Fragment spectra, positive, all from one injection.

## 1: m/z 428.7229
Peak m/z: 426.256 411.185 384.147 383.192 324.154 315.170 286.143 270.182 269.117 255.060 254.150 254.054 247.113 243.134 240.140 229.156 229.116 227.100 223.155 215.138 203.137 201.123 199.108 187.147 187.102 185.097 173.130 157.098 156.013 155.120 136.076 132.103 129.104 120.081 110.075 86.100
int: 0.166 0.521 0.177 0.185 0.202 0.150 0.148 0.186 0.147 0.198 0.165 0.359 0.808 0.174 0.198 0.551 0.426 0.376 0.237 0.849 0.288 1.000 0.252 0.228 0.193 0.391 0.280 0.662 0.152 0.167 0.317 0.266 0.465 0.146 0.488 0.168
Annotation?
By mass alone: 136.076 C8H10NO+, 132.103 C6H14NO2+, 120.081 C8H10N+. Often a marker: 136.076 (tyrosine immonium); isomers are possible. RT 189 s.

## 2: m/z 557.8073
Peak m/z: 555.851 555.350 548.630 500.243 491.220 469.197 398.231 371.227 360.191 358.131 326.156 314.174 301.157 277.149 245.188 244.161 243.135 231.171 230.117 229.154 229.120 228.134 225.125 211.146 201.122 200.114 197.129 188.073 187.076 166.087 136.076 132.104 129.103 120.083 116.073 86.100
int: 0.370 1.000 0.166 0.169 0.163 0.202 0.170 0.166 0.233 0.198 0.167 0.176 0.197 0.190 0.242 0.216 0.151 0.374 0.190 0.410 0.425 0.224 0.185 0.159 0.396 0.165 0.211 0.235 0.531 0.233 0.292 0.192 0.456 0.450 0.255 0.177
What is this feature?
By mass alone: 136.076 C8H10NO+, 129.103 C6H13N2O+. Often a marker: 136.076 (tyrosine immonium); isomers are possible. RT 207 s.

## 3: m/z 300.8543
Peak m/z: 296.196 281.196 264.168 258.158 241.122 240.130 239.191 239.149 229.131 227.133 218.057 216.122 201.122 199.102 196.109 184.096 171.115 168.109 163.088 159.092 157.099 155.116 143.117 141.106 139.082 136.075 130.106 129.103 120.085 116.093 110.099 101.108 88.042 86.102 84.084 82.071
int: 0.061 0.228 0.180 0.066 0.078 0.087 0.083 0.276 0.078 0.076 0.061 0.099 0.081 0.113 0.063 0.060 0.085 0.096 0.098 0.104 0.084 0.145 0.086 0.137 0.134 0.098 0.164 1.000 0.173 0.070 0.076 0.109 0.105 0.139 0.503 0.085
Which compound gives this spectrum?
Not annotated. RT 185 s.

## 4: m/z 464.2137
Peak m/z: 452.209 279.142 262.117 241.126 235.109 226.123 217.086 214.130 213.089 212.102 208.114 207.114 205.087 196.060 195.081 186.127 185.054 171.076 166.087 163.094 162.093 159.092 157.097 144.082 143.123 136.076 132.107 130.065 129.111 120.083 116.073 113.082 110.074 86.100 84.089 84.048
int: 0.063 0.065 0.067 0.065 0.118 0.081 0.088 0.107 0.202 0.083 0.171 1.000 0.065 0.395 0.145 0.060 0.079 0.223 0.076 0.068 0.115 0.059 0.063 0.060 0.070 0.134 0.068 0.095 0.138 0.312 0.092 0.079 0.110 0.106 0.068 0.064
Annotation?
By mass alone: 136.076 C8H10NO+, 130.065 C9H8N+. RT 176 s.

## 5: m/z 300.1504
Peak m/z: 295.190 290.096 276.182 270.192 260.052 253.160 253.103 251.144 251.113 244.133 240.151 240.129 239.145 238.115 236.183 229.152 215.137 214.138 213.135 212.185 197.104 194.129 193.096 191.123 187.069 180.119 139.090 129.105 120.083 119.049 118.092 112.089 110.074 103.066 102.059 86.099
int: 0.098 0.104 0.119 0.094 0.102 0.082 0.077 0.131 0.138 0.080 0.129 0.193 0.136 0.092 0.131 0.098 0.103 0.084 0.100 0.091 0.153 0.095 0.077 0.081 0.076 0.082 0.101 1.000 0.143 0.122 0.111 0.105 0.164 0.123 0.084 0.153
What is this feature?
Precursor loses C2H4O2 to 240.129. RT 181 s.

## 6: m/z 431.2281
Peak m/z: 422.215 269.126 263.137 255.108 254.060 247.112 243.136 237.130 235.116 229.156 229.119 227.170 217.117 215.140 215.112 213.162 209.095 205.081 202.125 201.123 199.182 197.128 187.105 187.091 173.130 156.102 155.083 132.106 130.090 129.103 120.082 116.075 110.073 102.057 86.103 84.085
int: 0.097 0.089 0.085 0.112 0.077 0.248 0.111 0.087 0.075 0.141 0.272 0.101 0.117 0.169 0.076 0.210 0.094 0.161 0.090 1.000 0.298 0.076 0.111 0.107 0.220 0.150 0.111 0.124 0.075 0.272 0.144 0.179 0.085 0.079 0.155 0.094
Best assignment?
By mass alone: 156.102 C8H14NO2+. RT 181 s.

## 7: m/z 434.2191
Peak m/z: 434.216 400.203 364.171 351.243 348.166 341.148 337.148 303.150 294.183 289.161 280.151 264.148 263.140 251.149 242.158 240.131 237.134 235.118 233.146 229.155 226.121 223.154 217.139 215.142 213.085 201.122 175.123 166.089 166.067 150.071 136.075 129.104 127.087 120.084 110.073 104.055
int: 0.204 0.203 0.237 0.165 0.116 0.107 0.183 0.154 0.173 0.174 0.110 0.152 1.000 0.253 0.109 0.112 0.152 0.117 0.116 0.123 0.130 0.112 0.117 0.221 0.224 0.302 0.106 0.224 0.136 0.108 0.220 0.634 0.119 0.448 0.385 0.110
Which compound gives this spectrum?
By mass alone: 127.087 C6H11N2O+. RT 198 s.

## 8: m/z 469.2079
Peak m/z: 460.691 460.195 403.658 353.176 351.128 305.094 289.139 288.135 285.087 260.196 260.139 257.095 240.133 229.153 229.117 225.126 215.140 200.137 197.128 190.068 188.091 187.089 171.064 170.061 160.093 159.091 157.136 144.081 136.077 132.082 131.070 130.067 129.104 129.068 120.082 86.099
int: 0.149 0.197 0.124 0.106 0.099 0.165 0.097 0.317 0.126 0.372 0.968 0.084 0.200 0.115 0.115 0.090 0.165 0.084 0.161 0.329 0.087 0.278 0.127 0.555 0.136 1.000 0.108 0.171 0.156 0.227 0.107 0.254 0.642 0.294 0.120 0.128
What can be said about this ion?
Likely formula C24H28N4O6 ([M+H]+, ion C24H29N4O6+). RT 208 s.

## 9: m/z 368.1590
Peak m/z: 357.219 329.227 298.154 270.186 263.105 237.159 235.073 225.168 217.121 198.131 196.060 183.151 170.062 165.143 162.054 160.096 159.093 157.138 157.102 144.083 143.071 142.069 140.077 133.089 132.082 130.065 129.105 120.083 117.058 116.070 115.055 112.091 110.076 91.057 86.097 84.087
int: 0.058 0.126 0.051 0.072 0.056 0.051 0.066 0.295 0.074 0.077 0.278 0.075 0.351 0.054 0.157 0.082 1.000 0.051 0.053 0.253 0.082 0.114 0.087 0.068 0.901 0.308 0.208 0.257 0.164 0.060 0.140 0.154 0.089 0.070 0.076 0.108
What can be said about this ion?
Likely formula C20H21N3O4 ([M+H]+, ion C20H22N3O4+). Much of the strong signal is not assigned to this ion. RT 196 s.

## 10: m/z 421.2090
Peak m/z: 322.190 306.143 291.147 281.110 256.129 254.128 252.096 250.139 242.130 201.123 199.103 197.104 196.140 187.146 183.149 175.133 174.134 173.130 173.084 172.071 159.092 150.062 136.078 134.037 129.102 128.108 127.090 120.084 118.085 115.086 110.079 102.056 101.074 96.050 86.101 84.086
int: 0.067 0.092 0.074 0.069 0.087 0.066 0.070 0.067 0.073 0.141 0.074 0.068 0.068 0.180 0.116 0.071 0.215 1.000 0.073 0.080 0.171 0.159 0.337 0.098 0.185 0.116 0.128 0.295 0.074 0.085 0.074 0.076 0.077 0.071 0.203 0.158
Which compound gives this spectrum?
By mass alone: 172.071 C6H10N3O3+, 118.085 C5H12NO2+, 115.086 C5H11N2O+. RT 186 s.

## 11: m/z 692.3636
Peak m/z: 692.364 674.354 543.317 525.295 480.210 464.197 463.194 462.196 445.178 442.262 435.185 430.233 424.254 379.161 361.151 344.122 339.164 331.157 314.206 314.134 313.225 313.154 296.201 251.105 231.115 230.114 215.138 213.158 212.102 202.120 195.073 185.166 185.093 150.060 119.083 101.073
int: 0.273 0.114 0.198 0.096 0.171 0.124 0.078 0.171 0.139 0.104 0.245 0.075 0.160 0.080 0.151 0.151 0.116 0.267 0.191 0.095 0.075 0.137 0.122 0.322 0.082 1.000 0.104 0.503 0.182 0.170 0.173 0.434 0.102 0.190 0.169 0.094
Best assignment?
Likely formula C29H53N7O10S ([M+H]+, ion C29H54N7O10S+). Estimated probability 0.75. RT 180 s.
Ranked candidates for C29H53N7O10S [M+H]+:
- CCC(C)C(N)C(=O)NC(C(=O)NC(C(=O)NC(CCC(N)=O)C(=O)NC(C(=O)NC(CCSC)C(=O)O)C(C)O)C(C)O)C(C)C 38%
- CSCCC(NC(=O)C(NC(=O)C(NC(=O)C(CC(C)C)NC(=O)C(NC(=O)C(N)CCC(N)=O)C(C)O)C(C)C)C(C)O)C(=O)O (in silico) 4%
- CSCCC(NC(=O)C(CC(=O)O)NC(=O)C(NC(=O)C(N)CC(C)C)C(C)C)C(=O)NC(CO)C(=O)NC(CCCCN)C(=O)O 3%
- something else 55%
Peak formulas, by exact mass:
- 195.073 C4H11N4O5+
- 215.138 C10H19N2O3+
- 314.206 C15H28N3O4+
- 430.233 C15H36N5O7S+
- 464.197 C17H30N5O10+
- 674.354 C29H52N7O9S+
- 692.364 precursor

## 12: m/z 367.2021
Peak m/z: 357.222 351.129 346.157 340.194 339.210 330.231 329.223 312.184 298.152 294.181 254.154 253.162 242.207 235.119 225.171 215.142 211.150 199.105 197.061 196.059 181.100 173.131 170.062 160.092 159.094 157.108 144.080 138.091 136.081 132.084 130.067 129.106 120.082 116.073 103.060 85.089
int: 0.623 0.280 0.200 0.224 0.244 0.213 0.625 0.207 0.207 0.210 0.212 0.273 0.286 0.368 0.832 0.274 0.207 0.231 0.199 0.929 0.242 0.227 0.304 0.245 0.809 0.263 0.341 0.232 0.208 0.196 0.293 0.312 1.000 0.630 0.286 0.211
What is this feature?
By mass alone: 173.131 C13H17+, 157.108 C6H13N4O+, 144.080 C10H10N+. RT 197 s.

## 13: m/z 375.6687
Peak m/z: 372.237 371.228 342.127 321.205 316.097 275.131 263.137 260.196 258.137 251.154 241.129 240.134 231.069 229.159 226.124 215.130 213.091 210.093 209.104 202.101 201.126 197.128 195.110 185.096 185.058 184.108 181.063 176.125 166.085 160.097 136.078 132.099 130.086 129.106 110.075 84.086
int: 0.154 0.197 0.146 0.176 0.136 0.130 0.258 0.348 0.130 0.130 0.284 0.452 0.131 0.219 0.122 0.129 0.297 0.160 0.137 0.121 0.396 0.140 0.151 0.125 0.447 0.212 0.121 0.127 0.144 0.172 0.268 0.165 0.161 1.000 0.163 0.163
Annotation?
By mass alone: 160.097 C7H14NO3+, 130.086 C6H12NO2+. RT 179 s.

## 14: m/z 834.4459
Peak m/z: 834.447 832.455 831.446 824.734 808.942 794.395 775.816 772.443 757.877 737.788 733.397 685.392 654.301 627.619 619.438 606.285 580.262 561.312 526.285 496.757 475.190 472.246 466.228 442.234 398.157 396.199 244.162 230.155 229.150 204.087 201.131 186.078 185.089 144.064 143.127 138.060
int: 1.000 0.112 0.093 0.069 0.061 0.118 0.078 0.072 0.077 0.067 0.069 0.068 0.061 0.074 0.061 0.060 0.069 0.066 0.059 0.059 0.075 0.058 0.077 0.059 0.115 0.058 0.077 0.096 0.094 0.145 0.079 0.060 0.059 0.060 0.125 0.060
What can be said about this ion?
Best ion formula, uncertain: C40H68NO17+. RT 195 s.

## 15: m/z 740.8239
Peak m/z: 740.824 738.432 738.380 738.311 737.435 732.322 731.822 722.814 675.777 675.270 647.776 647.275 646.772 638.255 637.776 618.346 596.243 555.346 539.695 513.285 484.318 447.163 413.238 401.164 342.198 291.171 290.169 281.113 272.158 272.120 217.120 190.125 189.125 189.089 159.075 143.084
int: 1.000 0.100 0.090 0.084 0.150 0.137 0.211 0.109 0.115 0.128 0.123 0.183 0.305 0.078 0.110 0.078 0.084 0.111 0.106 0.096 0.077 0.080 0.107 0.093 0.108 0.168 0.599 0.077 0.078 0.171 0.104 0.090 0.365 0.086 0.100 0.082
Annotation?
Precursor loses H2O to 722.814. By mass alone: 159.075 C6H11N2O3+. RT 213 s.

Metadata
Species: Homo sapiens
MS platform: maXis
Study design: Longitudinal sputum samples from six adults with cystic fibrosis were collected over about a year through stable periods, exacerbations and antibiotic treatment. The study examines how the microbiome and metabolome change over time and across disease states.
Sample metadata: material: sputum; extract: ethyl acetate and methanol; method: Bruker maXis Impact II, C18 reversed-phase LC-MS/MS; clinical group: cystic fibrosis
Project: Longitudinal CF Sputum Samples
Tags: Cystic Fibrosis
